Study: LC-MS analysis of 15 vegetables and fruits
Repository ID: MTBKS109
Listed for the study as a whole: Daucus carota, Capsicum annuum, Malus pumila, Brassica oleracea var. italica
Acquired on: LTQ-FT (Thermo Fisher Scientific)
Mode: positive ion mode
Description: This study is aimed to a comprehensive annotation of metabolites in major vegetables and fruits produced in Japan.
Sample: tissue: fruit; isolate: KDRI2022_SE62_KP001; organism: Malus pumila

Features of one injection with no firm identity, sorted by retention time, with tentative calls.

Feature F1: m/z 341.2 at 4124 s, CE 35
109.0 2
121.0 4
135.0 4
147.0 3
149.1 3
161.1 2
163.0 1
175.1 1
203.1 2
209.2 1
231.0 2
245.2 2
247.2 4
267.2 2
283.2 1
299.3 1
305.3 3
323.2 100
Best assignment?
Best ion formula, uncertain: C23H33O2+. This spectrum alone may not be enough to confirm it.

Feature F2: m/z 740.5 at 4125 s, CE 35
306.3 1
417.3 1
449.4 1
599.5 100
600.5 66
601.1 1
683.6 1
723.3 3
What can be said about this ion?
Best ion formula, uncertain: C41H75NO8P+. This spectrum alone may not be enough to confirm it.

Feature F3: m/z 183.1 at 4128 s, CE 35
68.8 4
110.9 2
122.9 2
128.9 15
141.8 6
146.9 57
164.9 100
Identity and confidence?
Best ion formula, uncertain: C6H15O6+. This spectrum alone may not be enough to confirm it.

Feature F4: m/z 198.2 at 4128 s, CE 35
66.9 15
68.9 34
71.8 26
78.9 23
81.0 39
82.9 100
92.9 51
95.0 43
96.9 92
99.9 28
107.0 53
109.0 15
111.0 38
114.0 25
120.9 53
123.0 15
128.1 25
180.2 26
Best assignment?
Best ion formula, uncertain: C12H24NO+. This spectrum alone may not be enough to confirm it.

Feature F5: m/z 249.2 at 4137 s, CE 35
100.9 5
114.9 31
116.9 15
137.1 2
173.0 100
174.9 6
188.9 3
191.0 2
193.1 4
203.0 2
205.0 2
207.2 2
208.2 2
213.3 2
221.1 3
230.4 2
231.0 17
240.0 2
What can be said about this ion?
Best ion formula, uncertain: C13H29O4+. This spectrum alone may not be enough to confirm it.

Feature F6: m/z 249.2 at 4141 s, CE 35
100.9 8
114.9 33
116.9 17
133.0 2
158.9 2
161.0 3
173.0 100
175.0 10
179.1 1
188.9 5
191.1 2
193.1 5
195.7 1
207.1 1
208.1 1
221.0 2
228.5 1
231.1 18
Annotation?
Best ion formula, uncertain: C13H29O4+. This spectrum alone may not be enough to confirm it.

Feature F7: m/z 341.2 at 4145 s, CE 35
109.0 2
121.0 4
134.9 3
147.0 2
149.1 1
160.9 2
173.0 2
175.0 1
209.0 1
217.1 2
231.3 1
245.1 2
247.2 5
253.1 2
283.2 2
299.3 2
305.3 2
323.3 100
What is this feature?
Best ion formula, uncertain: C23H33O2+. This spectrum alone may not be enough to confirm it.

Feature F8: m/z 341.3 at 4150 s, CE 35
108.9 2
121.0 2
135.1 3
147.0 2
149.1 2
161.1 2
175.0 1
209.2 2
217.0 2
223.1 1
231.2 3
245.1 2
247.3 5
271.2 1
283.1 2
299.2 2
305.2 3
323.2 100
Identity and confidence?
Best ion formula, uncertain: C23H33O2+. This spectrum alone may not be enough to confirm it.

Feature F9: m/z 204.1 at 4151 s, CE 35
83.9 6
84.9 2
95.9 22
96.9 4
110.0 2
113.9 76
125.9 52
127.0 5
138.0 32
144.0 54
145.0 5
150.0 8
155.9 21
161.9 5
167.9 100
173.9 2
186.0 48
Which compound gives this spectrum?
Best ion formula, uncertain: C8H14NO5+. This spectrum alone may not be enough to confirm it.

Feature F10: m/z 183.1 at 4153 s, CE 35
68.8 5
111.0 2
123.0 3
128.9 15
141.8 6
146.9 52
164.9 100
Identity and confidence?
Best ion formula, uncertain: C6H15O6+. This spectrum alone may not be enough to confirm it.

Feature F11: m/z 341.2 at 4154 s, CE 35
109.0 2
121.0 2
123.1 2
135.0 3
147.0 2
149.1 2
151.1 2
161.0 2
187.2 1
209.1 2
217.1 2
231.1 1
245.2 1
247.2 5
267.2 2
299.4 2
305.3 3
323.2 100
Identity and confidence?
Best ion formula, uncertain: C23H33O2+. This spectrum alone may not be enough to confirm it.

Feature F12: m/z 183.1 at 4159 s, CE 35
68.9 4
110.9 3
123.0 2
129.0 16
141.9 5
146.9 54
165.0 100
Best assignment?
Best ion formula, uncertain: C6H15O6+. This spectrum alone may not be enough to confirm it.

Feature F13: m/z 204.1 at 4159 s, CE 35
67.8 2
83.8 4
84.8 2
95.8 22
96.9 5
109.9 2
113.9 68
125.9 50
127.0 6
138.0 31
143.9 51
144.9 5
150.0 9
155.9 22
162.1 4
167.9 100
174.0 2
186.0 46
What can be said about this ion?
Best ion formula, uncertain: C8H14NO5+. This spectrum alone may not be enough to confirm it.

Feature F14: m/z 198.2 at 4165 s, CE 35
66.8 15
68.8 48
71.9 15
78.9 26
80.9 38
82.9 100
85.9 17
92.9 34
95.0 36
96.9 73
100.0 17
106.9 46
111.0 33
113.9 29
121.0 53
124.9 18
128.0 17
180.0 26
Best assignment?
Best ion formula, uncertain: C12H24NO+. This spectrum alone may not be enough to confirm it.

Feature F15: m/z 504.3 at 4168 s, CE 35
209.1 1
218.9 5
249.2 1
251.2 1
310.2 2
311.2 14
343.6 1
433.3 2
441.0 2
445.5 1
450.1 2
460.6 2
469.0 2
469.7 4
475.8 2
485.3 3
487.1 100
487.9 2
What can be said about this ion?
Best ion formula, uncertain: C24H42NO10+. This spectrum alone may not be enough to confirm it.

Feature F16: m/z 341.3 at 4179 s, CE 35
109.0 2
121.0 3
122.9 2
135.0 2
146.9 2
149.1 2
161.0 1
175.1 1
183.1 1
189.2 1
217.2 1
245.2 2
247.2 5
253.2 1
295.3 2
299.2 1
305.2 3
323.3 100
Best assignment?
Best ion formula, uncertain: C23H33O2+. This spectrum alone may not be enough to confirm it.

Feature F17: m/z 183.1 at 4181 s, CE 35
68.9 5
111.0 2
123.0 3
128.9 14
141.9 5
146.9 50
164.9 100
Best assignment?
Best ion formula, uncertain: C6H15O6+. This spectrum alone may not be enough to confirm it.

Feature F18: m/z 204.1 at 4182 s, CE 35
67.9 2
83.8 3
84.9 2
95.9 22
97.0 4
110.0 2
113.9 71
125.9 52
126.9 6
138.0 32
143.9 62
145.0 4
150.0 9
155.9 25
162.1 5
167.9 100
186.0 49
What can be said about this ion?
Best ion formula, uncertain: C8H14NO5+. This spectrum alone may not be enough to confirm it.

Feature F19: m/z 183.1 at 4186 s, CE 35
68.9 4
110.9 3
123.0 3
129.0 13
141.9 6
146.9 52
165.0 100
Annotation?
Best ion formula, uncertain: C6H15O6+. This spectrum alone may not be enough to confirm it.

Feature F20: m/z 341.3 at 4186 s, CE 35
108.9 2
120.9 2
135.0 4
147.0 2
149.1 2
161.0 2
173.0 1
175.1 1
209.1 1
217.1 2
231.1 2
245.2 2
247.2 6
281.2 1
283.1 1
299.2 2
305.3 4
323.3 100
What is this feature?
Best ion formula, uncertain: C23H33O2+. This spectrum alone may not be enough to confirm it.

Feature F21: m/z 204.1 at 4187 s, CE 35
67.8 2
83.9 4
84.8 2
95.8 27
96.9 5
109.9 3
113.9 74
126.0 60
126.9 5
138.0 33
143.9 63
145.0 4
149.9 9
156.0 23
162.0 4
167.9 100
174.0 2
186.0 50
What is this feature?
Best ion formula, uncertain: C8H14NO5+. This spectrum alone may not be enough to confirm it.

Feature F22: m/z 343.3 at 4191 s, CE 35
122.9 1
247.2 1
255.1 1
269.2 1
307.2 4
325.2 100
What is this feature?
Best ion formula, uncertain: C20H39O2S+. This spectrum alone may not be enough to confirm it.

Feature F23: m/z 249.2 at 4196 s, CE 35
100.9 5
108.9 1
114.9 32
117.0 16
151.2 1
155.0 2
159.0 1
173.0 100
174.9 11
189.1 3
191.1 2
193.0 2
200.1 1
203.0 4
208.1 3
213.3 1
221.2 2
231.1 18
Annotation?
Best ion formula, uncertain: C13H29O4+. This spectrum alone may not be enough to confirm it.

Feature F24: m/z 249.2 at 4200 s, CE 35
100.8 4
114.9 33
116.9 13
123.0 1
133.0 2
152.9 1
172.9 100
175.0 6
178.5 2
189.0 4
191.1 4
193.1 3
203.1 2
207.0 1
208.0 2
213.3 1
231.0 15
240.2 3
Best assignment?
Best ion formula, uncertain: C13H29O4+. This spectrum alone may not be enough to confirm it.

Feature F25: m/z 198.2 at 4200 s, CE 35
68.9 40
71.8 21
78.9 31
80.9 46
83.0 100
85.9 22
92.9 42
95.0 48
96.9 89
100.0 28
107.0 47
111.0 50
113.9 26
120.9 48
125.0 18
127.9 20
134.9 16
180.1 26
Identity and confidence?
Best ion formula, uncertain: C12H24NO+. This spectrum alone may not be enough to confirm it.
